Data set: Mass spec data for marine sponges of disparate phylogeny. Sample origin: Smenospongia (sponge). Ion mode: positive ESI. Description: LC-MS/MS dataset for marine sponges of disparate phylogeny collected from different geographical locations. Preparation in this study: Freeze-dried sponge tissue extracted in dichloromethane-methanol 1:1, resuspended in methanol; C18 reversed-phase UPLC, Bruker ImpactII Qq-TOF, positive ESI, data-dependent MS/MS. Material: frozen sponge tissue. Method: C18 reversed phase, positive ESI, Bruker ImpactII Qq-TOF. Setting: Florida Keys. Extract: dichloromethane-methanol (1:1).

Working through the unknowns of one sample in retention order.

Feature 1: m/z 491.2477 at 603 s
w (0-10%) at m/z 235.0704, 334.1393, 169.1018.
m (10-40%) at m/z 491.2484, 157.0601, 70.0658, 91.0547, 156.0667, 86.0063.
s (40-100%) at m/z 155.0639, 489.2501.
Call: Small ions: 169.1018 C13H13+, 91.0547 C7H7+, 70.0658 C4H8N+.

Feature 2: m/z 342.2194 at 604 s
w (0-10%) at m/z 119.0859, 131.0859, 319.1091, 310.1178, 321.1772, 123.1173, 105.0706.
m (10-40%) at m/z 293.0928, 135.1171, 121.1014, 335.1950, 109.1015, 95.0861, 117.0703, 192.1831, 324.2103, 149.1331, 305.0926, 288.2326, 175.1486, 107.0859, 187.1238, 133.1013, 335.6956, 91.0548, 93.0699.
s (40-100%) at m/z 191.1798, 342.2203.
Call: Neutral losses: H2O to 324.2103. Small ions: 149.1331 C11H17+, 135.1171 C10H15+, 133.1013 C10H13+, 131.0859 C10H11+, 123.1173 C9H15+, 121.1014 C9H13+, 119.0859 C9H11+, 117.0703 C9H9+, 109.1015 C8H13+, 107.0859 C8H11+, 105.0706 C8H9+, 95.0861 C7H11+, 93.0699 C7H9+, 91.0548 C7H7+.

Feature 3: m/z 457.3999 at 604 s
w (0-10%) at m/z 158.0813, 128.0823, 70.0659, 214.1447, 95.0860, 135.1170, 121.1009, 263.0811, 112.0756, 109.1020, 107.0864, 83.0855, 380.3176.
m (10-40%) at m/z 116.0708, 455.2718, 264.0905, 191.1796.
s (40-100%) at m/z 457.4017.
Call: Small ions: 135.1170 C10H15+, 121.1009 C9H13+, 116.0708 C5H10NO2+, 109.1020 C8H13+, 107.0864 C8H11+, 95.0860 C7H11+, 83.0855 C6H11+, 70.0659 C4H8N+.

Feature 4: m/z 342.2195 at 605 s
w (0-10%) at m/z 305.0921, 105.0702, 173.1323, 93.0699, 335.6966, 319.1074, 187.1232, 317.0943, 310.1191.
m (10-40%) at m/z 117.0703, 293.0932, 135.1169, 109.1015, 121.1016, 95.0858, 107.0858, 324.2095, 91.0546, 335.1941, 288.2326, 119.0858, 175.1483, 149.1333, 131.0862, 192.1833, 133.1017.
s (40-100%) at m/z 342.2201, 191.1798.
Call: Neutral losses: H2O to 324.2095. Small ions: 173.1323 C13H17+, 149.1333 C11H17+, 135.1169 C10H15+, 133.1017 C10H13+, 131.0862 C10H11+, 121.1016 C9H13+, 119.0858 C9H11+, 117.0703 C9H9+, 109.1015 C8H13+, 107.0858 C8H11+, 105.0702 C8H9+, 95.0858 C7H11+, 93.0699 C7H9+, 91.0546 C7H7+.

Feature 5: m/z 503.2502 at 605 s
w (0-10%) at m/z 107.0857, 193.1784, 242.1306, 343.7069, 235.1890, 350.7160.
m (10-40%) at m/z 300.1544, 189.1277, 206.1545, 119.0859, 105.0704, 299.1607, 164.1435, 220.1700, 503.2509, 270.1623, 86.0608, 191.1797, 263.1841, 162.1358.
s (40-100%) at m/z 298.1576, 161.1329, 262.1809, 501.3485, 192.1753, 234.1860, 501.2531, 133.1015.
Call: Small ions: 164.1435 C11H18N+, 161.1329 C12H17+, 133.1015 C10H13+, 119.0859 C9H11+, 107.0857 C8H11+, 105.0704 C8H9+, 86.0608 C4H8NO+.

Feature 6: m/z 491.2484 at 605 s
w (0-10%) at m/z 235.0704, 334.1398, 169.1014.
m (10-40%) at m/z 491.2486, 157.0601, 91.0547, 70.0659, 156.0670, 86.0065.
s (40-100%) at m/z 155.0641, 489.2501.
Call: Small ions: 169.1014 C13H13+, 91.0547 C7H7+, 70.0659 C4H8N+.

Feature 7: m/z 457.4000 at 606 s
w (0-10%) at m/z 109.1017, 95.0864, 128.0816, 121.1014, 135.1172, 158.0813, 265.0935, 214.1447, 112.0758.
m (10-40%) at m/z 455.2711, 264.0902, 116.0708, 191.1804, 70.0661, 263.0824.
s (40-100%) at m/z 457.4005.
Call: Small ions: 135.1172 C10H15+, 121.1014 C9H13+, 116.0708 C5H10NO2+, 109.1017 C8H13+, 95.0864 C7H11+, 70.0661 C4H8N+.

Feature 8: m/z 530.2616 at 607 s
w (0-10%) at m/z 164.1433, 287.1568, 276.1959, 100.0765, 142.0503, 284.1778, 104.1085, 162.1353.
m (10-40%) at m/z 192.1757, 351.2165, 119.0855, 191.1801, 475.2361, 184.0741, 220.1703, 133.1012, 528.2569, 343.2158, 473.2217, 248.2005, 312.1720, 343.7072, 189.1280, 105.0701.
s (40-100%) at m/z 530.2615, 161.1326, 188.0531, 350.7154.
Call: Small ions: 164.1433 C11H18N+, 161.1326 C12H17+, 142.0503 C6H8NO3+, 133.1012 C10H13+, 119.0855 C9H11+, 105.0701 C8H9+, 100.0765 C5H10NO+.

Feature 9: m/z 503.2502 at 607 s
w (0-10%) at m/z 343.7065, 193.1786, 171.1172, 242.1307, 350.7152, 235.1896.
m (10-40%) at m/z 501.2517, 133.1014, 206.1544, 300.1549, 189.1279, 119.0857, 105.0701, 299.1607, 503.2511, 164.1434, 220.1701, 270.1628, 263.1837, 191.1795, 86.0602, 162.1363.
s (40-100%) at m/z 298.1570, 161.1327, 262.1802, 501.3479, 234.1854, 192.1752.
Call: Small ions: 171.1172 C13H15+, 164.1434 C11H18N+, 161.1327 C12H17+, 133.1014 C10H13+, 119.0857 C9H11+, 105.0701 C8H9+, 86.0602 C4H8NO+.

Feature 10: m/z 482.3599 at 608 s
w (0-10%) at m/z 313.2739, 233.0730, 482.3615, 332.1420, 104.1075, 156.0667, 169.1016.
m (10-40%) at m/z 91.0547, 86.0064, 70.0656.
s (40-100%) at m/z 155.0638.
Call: Composition C24H53NO6P+; not identified further. Much of the strong signal is not assigned to this ion.

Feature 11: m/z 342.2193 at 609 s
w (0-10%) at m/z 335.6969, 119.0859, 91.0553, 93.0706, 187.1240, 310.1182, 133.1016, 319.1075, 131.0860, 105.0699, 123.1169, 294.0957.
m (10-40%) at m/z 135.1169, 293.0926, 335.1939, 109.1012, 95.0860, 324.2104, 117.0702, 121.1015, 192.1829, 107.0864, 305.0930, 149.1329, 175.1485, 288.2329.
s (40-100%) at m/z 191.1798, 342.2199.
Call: Formula candidates: C18H33NO3P+ (score 0.17, explains 71%). Neutral losses: H2O to 324.2104. Small ions: 149.1329 C11H17+, 135.1169 C10H15+, 133.1016 C10H13+, 131.0860 C10H11+, 123.1169 C9H15+, 121.1015 C9H13+, 119.0859 C9H11+, 117.0702 C9H9+, 109.1012 C8H13+, 107.0864 C8H11+, 105.0699 C8H9+, 95.0860 C7H11+, 93.0706 C7H9+, 91.0553 C7H7+.

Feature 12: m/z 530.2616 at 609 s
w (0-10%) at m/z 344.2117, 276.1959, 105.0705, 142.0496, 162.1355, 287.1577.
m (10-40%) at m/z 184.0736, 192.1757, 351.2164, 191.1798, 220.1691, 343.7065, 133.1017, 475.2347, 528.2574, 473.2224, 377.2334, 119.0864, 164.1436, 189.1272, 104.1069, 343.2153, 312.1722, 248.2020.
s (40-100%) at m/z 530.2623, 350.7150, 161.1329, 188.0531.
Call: Small ions: 164.1436 C11H18N+, 161.1329 C12H17+, 142.0496 C6H8NO3+, 133.1017 C10H13+, 119.0864 C9H11+, 105.0705 C8H9+, 104.1069 C5H14NO+.

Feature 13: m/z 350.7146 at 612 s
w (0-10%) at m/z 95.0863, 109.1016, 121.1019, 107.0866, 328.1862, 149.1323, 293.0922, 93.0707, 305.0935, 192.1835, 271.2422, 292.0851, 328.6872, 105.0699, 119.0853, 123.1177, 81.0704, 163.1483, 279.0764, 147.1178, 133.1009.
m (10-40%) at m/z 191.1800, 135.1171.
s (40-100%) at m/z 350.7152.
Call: Small ions: 149.1323 C11H17+, 147.1178 C11H15+, 135.1171 C10H15+, 133.1009 C10H13+, 123.1177 C9H15+, 121.1019 C9H13+, 119.0853 C9H11+, 109.1016 C8H13+, 107.0866 C8H11+, 105.0699 C8H9+, 95.0863 C7H11+, 93.0707 C7H9+, 81.0704 C6H9+.

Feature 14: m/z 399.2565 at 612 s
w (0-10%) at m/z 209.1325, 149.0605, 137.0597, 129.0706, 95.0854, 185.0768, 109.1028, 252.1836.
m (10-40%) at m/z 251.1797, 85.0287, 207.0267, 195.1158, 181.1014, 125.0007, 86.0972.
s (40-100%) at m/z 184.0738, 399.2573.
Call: Small ions: 129.0706 C10H9+, 95.0854 C7H11+, 86.0972 C5H12N+, 85.0287 C4H5O2+.

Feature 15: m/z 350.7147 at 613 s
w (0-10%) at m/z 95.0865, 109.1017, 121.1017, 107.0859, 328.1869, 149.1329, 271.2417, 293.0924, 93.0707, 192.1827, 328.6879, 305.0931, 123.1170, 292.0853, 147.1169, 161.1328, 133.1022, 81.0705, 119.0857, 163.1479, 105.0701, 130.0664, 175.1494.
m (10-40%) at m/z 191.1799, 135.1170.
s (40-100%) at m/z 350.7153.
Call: Small ions: 149.1329 C11H17+, 147.1169 C11H15+, 135.1170 C10H15+, 133.1022 C10H13+, 123.1170 C9H15+, 121.1017 C9H13+, 119.0857 C9H11+, 109.1017 C8H13+, 107.0859 C8H11+, 105.0701 C8H9+, 95.0865 C7H11+, 93.0707 C7H9+, 81.0705 C6H9+.

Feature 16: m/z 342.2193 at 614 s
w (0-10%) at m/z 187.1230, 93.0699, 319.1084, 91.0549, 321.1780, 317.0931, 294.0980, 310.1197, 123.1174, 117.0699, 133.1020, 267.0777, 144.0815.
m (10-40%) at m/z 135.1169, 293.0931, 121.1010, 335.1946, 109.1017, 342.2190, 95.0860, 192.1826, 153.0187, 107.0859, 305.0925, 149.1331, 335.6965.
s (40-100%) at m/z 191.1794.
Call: Formula candidates: C25H28N+ (score 0.40, explains 53%); C18H33NO3P+ (score 0.19, explains 57%). Small ions: 149.1331 C11H17+, 135.1169 C10H15+, 123.1174 C9H15+, 121.1010 C9H13+, 109.1017 C8H13+, 107.0859 C8H11+, 95.0860 C7H11+, 93.0699 C7H9+, 91.0549 C7H7+.

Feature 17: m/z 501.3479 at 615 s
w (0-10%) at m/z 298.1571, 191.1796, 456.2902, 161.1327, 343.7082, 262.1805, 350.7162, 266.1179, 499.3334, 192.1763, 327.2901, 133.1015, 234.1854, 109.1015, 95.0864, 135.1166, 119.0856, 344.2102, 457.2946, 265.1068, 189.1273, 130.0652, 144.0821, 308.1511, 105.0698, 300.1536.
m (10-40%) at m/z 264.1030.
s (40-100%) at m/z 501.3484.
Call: Formula candidates: C33H45N2O2+ (score 0.12, explains 81%). Neutral losses: C2H7N to 456.2902. Small ions: 161.1327 C12H17+, 135.1166 C10H15+, 133.1015 C10H13+, 130.0652 C9H8N+, 119.0856 C9H11+, 109.1015 C8H13+, 105.0698 C8H9+, 95.0864 C7H11+.

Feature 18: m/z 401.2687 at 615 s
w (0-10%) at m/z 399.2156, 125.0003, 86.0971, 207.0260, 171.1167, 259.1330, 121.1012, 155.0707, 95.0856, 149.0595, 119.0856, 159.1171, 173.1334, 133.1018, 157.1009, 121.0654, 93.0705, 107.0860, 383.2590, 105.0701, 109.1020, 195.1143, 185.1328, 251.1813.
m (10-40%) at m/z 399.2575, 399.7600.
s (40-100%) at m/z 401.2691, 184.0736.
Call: Small ions: 173.1334 C13H17+, 171.1167 C13H15+, 159.1171 C12H15+, 157.1009 C12H13+, 133.1018 C10H13+, 121.1012 C9H13+, 121.0654 C8H9O+, 119.0856 C9H11+, 109.1020 C8H13+, 107.0860 C8H11+, 105.0701 C8H9+, 95.0856 C7H11+, 93.0705 C7H9+, 86.0971 C5H12N+.

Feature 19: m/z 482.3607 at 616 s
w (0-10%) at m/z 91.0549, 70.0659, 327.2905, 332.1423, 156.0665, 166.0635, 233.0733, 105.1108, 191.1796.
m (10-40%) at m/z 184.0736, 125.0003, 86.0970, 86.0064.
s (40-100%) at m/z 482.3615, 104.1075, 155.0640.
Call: Likely the lipid LPC O-16:0 (C24H52NO6P, [M+H]+). Estimated probability 0.84.
Peak assignments: 70.0659: C4H8N+ | 86.0970: C5H12N+ | 91.0549: C7H7+ | 104.1075: C5H14NO+ | 125.0003: C2H6O4P+ | 166.0635: C5H13NO3P+ | 184.0736: C5H15NO4P+ | 327.2905: C20H39O3+ | 482.3615: precursor
